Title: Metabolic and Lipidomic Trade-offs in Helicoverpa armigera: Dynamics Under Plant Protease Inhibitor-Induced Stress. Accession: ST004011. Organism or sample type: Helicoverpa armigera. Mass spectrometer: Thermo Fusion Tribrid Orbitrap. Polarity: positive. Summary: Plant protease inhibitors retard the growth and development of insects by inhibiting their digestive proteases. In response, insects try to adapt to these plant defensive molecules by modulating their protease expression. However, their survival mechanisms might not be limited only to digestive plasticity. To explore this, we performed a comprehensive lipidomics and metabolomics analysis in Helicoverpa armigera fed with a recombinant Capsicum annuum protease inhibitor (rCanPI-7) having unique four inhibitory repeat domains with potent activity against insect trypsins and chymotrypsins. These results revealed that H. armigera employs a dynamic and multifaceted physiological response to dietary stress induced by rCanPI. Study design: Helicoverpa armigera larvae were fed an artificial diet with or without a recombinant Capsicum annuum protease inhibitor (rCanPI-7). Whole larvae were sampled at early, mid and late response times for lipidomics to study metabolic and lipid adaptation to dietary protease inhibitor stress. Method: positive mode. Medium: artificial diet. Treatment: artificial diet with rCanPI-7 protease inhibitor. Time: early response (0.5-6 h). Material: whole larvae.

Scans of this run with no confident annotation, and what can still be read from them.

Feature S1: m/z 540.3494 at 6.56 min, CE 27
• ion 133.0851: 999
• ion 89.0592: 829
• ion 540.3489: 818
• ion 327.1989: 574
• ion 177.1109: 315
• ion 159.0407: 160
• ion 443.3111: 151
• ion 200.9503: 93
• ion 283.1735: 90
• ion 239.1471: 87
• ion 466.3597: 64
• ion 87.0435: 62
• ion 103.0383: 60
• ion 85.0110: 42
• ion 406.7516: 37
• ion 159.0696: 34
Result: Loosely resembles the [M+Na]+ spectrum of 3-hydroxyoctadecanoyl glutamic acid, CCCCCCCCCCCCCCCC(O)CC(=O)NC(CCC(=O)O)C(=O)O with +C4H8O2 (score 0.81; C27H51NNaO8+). Tentative formulas, best first: C24H50N3O10+ (86% of fragment height); C26H55NO6PS+ (92% of fragment height). Low-mass fragments fit 103.0383 C4H7O3+, 89.0592 C4H9O2+, 87.0435 C4H7O2+. Commonly read as 89.0592 (polyethylene glycol unit), though other structures fit. The spectrum may be mixed.

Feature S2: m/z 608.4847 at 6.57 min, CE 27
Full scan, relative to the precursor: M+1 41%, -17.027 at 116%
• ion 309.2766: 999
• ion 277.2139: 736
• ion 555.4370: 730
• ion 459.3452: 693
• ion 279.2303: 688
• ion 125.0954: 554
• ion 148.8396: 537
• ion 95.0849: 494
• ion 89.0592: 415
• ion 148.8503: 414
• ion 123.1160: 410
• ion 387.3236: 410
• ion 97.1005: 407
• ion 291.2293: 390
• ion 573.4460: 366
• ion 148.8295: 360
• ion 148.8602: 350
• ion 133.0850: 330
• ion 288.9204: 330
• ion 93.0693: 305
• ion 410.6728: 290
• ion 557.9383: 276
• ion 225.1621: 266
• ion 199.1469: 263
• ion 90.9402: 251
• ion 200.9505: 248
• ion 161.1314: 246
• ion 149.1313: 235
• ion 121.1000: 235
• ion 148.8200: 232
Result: Tentative composition C36H66NO6+. Another ion of the same compound would help confirm this. (p = 0.82)

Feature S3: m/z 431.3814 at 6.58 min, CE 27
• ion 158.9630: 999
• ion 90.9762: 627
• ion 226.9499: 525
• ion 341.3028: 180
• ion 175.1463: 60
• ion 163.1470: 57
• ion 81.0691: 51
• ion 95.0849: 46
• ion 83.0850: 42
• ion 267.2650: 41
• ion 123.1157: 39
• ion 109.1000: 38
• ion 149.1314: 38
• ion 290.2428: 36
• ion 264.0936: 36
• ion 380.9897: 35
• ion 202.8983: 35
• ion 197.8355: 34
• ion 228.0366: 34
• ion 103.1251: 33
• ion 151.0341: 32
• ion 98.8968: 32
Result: Low-mass fragments fit 163.1470 C12H19+, 81.0691 C6H9+. The spectrum may be mixed.

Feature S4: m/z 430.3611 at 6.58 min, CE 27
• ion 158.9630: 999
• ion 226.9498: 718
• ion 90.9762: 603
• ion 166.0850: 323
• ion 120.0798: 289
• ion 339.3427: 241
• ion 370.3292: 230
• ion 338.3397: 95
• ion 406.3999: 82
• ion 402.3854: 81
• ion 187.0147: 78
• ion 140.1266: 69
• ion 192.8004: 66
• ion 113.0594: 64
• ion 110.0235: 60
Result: Low-mass fragments fit 120.0798 C8H10N+, 110.0235 C5H4NO2+. Commonly read as 120.0798 (phenylalanine immonium), though other structures fit. The spectrum may be mixed.

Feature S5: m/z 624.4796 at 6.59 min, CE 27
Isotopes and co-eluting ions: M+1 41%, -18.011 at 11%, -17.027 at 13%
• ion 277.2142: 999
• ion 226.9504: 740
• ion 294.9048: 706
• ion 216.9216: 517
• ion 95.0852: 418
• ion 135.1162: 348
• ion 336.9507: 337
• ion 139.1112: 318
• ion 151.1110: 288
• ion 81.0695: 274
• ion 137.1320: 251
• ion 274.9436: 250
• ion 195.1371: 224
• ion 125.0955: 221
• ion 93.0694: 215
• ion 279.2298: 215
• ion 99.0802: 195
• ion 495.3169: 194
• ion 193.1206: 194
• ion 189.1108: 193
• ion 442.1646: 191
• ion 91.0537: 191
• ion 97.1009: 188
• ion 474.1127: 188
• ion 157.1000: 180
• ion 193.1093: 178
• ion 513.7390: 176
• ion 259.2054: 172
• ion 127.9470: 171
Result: Tentative composition C36H66NO7+. (p = 0.55)

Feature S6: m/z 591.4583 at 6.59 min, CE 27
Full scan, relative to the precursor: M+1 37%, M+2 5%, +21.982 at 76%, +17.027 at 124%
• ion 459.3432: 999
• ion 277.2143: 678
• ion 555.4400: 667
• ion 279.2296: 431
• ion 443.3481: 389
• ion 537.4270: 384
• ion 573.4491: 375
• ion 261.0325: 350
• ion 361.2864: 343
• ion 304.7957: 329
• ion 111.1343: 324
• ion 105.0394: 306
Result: Ion C36H63O6+, likely [M+H]+ of C36H62O6; structure open. This scan alone may not settle the call. (p = 0.76)

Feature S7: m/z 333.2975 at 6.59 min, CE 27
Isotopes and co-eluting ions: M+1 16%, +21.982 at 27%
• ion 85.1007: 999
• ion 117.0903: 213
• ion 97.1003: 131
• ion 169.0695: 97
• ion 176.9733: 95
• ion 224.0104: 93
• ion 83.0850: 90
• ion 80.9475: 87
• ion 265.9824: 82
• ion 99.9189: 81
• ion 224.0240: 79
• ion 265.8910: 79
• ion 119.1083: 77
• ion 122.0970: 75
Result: Tentative composition C19H41O4+. This scan alone may not settle the call. (p = 0.88).
Chance of each structure for C19H40O4 [M+H]+: 2-[2-(2-decoxypropoxy)propoxy]propan-1-ol, CCCCCCCCCCOC(C)COC(C)COC(C)CO (0.05) | 2-[2-[2-(2-propylheptoxy)propoxy]propoxy]propan-1-ol, CCCCCC(CCC)COC(C)COC(C)COC(C)CO (0.03) | 2-[2-(2-tridecoxyethoxy)ethoxy]ethanol, CCCCCCCCCCCCCOCCOCCOCCO (0.03) | none of these (0.89)

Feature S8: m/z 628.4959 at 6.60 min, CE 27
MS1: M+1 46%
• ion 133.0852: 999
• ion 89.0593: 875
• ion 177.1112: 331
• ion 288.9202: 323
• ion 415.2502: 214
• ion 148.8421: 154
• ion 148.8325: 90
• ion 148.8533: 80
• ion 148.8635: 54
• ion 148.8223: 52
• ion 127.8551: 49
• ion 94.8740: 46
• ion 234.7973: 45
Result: [M+NH4]+ of C32H66O10; a weak lead is CCCCCCCCCCCCCCOCCOCCOCCOCCOCCOCCOCCOCCOCCO or something close to it. Class: Organooxygen compounds. (p = 0.63).
Chance of each structure for C32H66O10 [M+NH4]+: CCCCCCCCCCCCCCOCCOCCOCCOCCOCCOCCOCCOCCOCCO (0.63) | none of these (0.37)

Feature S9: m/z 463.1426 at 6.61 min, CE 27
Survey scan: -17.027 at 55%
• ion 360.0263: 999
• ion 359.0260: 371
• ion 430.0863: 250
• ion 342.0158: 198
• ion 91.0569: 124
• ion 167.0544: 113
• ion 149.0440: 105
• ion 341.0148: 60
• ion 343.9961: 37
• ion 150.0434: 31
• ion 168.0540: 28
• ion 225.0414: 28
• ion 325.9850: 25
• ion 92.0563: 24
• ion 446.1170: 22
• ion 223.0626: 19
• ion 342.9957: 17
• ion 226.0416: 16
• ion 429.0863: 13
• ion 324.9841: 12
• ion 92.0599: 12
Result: Reads as siloxane background ion. This scan alone may not settle the call. (p = 0.93)

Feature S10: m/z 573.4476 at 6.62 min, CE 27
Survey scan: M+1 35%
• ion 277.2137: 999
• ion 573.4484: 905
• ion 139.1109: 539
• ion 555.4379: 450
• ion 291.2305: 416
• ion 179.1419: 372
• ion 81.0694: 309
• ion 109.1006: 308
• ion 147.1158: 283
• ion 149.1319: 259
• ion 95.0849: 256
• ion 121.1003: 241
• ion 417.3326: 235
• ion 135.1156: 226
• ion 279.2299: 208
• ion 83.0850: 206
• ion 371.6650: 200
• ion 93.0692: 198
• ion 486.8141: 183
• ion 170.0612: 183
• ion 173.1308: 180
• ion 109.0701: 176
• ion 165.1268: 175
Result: Tentative composition C36H61O5+. (p = 0.65)

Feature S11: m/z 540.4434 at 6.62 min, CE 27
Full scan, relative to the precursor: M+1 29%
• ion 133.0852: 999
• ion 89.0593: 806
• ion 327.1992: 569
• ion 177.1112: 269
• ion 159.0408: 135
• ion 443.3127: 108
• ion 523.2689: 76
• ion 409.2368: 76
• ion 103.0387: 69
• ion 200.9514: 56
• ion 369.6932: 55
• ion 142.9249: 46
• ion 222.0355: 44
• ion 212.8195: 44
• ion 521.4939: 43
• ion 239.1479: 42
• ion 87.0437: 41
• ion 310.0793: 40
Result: [M+NH4]+ of C28H58O8; a weak lead is CCCCCCCCCCCCCCOCCOCCOCCOCCOCCOCCOCCO or something close to it. Class: Organooxygen compounds. (p = 0.59).
Chance of each structure for C28H58O8 [M+NH4]+: CCCCCCCCCCCCCCOCCOCCOCCOCCOCCOCCOCCO (0.59) | none of these (0.41)

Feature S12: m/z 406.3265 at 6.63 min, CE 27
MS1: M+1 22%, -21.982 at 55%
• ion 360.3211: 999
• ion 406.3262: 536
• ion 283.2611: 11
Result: Ion formula C23H45NNaO3+; adduct and structure open. This scan alone may not settle the call. (p = 0.90).
Chance of each structure for C23H45NO3 [M+Na]+: Serinolamide A, CCCCCCCCCCCCCC=CCCC(=O)N(C)C(CO)COC (0.21) | none of these (0.79)

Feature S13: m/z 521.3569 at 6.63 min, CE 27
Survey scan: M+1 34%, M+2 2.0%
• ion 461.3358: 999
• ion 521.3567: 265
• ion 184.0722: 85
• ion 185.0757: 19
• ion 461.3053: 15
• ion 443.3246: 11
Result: Tentative composition C32H50NaO4+. (p = 0.64)

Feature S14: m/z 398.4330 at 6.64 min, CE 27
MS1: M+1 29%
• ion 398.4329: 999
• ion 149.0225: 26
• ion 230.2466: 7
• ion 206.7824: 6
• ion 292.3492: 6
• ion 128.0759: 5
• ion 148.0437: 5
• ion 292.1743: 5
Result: Tentative composition C26H56NO+. This scan alone may not settle the call.

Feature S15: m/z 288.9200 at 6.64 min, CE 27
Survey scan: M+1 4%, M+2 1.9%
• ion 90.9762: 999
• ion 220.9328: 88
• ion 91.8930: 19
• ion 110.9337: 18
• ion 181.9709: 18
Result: Reads as inorganic or metal-containing ion. (p = 0.65)

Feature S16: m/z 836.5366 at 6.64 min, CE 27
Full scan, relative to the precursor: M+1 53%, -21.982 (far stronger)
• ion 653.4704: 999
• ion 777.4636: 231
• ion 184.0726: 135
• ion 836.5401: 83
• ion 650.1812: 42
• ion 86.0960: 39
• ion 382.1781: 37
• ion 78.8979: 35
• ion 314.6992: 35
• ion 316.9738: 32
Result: Tentative composition C44H80NNaO10P+. Another ion of the same compound would help confirm this. (p = 0.76)
